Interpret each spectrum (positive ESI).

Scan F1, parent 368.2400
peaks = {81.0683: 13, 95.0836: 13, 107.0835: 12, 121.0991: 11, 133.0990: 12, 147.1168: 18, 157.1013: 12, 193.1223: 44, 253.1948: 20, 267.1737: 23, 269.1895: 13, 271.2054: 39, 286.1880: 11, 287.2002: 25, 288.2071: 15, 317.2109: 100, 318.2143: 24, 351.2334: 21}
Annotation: Low-mass fragments fit 157.1013 C12H13+, 147.1168 C11H15+. No formula scored well. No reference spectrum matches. RT = 4.2 min

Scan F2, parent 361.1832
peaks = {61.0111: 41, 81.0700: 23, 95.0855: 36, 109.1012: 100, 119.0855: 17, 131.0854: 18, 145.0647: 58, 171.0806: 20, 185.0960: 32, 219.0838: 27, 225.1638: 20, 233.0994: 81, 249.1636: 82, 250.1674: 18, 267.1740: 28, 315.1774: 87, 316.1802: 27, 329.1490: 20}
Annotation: Best ion formula, uncertain: C21H29O3S+. RT = 4.2 min.
Fragment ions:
m/z 315.1774 C20H27OS+
m/z 267.1740 C19H23O+
m/z 249.1636 C19H21+
m/z 233.0994 C14H17OS+
m/z 225.1638 C17H21+
m/z 219.0838 C13H15OS+
m/z 185.0960 C13H13O+
m/z 171.0806 C12H11O+
m/z 145.0647 C10H9O+
m/z 131.0854 C10H11+
m/z 119.0855 C9H11+
m/z 109.1012 C8H13+
m/z 95.0855 C7H11+
m/z 81.0700 C6H9+
m/z 61.0111 C2H5S+

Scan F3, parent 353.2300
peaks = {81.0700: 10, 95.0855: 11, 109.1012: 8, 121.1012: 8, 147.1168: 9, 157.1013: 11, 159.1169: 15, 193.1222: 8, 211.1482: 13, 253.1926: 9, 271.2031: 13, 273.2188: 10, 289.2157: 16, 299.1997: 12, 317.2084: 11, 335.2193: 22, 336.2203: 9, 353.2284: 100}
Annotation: Mass differences fit H2O to 335.2193, 2 H2O to 317.2084, 3 H2O to 299.1997, CH2O2 + H2O to 289.2157. Low-mass fragments fit 159.1169 C12H15+, 157.1013 C12H13+, 147.1168 C11H15+, 109.1012 C8H13+, 95.0855 C7H11+, 81.0700 C6H9+. No formula scored well. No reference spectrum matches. RT = 4.2 min

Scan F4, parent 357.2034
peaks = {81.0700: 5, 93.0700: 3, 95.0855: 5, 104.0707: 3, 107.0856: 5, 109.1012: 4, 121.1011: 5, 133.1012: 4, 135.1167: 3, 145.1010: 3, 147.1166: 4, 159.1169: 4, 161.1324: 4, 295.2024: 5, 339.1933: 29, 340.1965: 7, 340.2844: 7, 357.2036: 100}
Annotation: Ion C20H30NaO4+, likely [M+Na]+ of C20H30O4; structure open. RT = 4.1 min.
Fragment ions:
m/z 357.2036 precursor
m/z 339.1933 C20H28NaO3+
m/z 295.2024 C19H28NaO+
m/z 161.1324 C12H17+
m/z 159.1169 C12H15+
m/z 147.1166 C11H15+
m/z 145.1010 C11H13+
m/z 135.1167 C10H15+
m/z 109.1012 C8H13+
m/z 107.0856 C8H11+
m/z 95.0855 C7H11+
m/z 93.0700 C7H9+
m/z 81.0700 C6H9+

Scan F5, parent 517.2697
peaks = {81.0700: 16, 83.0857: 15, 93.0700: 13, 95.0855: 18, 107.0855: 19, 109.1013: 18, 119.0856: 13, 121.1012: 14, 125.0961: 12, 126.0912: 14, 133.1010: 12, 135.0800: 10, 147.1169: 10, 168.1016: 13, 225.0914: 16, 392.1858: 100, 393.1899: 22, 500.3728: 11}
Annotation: Low-mass fragments fit 147.1169 C11H15+, 119.0856 C9H11+, 109.1013 C8H13+, 107.0855 C8H11+, 95.0855 C7H11+, 93.0700 C7H9+, 83.0857 C6H11+, 81.0700 C6H9+. Candidate ion formulas, none certain: C31H37N2O5+ 0.09. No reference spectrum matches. RT = 4.2 min

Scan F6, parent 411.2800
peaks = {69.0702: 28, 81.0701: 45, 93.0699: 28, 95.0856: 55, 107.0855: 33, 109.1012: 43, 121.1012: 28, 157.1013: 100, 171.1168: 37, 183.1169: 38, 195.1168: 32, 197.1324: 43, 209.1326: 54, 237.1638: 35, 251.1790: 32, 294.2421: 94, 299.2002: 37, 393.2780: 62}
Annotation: Low-mass fragments fit 171.1168 C13H15+, 157.1013 C12H13+, 109.1012 C8H13+, 107.0855 C8H11+, 95.0856 C7H11+, 93.0699 C7H9+, 81.0701 C6H9+, 69.0702 C5H9+. No formula scored well. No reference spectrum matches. RT = 4.1 min

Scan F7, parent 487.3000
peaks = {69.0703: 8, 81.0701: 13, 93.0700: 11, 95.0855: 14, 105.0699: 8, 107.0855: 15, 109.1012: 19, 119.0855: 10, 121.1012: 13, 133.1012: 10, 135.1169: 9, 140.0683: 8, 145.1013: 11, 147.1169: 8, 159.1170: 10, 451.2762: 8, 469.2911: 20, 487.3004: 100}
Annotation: Best ion formula, uncertain: C27H44NaO6+. This scan alone may not settle the call. RT = 4.2 min.
Fragment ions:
m/z 487.3004 precursor
m/z 469.2911 C27H42NaO5+
m/z 159.1170 C12H15+
m/z 147.1169 C11H15+
m/z 145.1013 C11H13+
m/z 135.1169 C10H15+
m/z 119.0855 C9H11+
m/z 109.1012 C8H13+
m/z 107.0855 C8H11+
m/z 105.0699 C8H9+
m/z 95.0855 C7H11+
m/z 93.0700 C7H9+
m/z 81.0701 C6H9+
m/z 69.0703 C5H9+

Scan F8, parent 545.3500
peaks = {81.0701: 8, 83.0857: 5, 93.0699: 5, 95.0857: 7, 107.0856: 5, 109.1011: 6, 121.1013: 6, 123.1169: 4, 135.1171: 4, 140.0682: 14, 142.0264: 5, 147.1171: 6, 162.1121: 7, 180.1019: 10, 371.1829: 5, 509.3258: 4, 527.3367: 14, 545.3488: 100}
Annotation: Best ion formula, uncertain: C32H49O7+. This scan alone may not settle the call. RT = 4.2 min.
Fragment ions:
m/z 545.3488 precursor
m/z 527.3367 C32H47O6+
m/z 509.3258 C32H45O5+
m/z 371.1829 C22H27O5+
m/z 147.1171 C11H15+
m/z 142.0264 C6H6O4+•
m/z 135.1171 C10H15+
m/z 123.1169 C9H15+
m/z 109.1011 C8H13+
m/z 107.0856 C8H11+
m/z 95.0857 C7H11+
m/z 93.0699 C7H9+
m/z 83.0857 C6H11+
m/z 81.0701 C6H9+

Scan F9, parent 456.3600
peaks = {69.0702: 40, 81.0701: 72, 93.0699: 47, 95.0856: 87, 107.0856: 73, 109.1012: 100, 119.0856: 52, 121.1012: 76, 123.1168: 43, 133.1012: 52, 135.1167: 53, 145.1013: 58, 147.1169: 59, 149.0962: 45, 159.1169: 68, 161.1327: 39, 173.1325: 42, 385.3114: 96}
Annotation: Low-mass fragments fit 173.1325 C13H17+, 161.1327 C12H17+, 159.1169 C12H15+, 147.1169 C11H15+, 145.1013 C11H13+, 135.1167 C10H15+, 123.1168 C9H15+, 119.0856 C9H11+, 109.1012 C8H13+, 107.0856 C8H11+, 95.0856 C7H11+, 93.0699 C7H9+, 81.0701 C6H9+, 69.0702 C5H9+. Candidate ion formulas, none certain: C26H51NO3P+ 0.10. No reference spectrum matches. RT = 4.2 min

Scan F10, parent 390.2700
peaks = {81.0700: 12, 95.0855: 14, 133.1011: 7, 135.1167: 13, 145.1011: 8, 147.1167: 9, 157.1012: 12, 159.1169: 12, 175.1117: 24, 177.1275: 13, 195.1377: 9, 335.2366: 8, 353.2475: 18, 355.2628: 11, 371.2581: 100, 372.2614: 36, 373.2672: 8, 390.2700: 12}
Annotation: Best ion formula, uncertain: C24H37O4+. What was isolated is the M+1 isotope of that ion. RT = 4.2 min

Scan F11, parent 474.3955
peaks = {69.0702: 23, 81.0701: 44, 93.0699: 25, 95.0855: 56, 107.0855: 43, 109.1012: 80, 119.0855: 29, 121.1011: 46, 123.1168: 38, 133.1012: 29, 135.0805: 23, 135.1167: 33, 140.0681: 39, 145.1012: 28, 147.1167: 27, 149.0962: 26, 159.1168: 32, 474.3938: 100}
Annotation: Ion C30H52NO3+, likely [M+NH4]+ of C30H48O3; structure open. RT = 4.1 min.
Fragment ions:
m/z 474.3938 precursor
m/z 159.1168 C12H15+
m/z 149.0962 C10H13O+
m/z 147.1167 C11H15+
m/z 145.1012 C11H13+
m/z 135.1167 C10H15+
m/z 135.0805 C9H11O+
m/z 123.1168 C9H15+
m/z 119.0855 C9H11+
m/z 109.1012 C8H13+
m/z 107.0855 C8H11+
m/z 95.0855 C7H11+
m/z 93.0699 C7H9+
m/z 81.0701 C6H9+
m/z 69.0702 C5H9+

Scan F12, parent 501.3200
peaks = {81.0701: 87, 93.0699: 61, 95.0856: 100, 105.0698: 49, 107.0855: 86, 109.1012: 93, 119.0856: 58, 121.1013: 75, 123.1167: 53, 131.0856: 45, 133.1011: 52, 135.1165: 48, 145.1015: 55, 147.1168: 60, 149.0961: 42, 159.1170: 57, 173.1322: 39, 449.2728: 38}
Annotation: Candidate ion formulas, none certain: C30H45O6+ 0.87. If C30H45O6+: assigned ions: 173.1322 C13H17+, 159.1170 C12H15+, 149.0961 C10H13O+, 147.1168 C11H15+, 145.1015 C11H13+, 135.1165 C10H15+, 131.0856 C10H11+, 123.1167 C9H15+, 119.0856 C9H11+, 109.1012 C8H13+, 107.0855 C8H11+, 105.0698 C8H9+, 95.0856 C7H11+, 93.0699 C7H9+, 81.0701 C6H9+. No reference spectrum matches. RT = 4.2 min

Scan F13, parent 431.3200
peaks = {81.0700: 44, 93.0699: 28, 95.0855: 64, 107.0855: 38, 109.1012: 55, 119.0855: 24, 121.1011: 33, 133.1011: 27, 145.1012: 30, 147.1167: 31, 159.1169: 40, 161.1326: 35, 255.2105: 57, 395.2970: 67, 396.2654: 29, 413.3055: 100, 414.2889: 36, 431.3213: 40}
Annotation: Low-mass fragments fit 161.1326 C12H17+, 159.1169 C12H15+, 147.1167 C11H15+, 145.1012 C11H13+, 119.0855 C9H11+, 109.1012 C8H13+, 107.0855 C8H11+, 95.0855 C7H11+, 93.0699 C7H9+, 81.0700 C6H9+. No formula scored well. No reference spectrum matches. RT = 4.2 min

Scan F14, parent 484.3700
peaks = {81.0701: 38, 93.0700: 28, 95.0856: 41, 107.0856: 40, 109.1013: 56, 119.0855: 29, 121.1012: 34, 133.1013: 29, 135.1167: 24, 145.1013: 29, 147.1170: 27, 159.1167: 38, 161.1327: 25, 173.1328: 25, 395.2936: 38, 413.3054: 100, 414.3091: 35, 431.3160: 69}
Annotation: Low-mass fragments fit 173.1328 C13H17+, 161.1327 C12H17+, 159.1167 C12H15+, 147.1170 C11H15+, 145.1013 C11H13+, 135.1167 C10H15+, 119.0855 C9H11+, 109.1013 C8H13+, 107.0856 C8H11+, 95.0856 C7H11+, 93.0700 C7H9+, 81.0701 C6H9+. No formula scored well. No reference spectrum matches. RT = 4.2 min

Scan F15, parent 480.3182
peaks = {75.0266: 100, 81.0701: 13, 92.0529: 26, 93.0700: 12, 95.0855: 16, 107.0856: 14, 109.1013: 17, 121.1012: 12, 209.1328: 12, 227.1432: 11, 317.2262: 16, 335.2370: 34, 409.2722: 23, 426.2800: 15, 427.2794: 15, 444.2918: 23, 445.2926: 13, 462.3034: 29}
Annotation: Low-mass fragments fit 109.1013 C8H13+, 107.0856 C8H11+, 95.0855 C7H11+, 93.0700 C7H9+, 81.0701 C6H9+. No formula scored well. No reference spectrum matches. RT = 4.2 min

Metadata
Species: Rattus norvegicus
Mass spectrometer: Q Exactive
This injection: material: feces
Title: ONR RatStudy
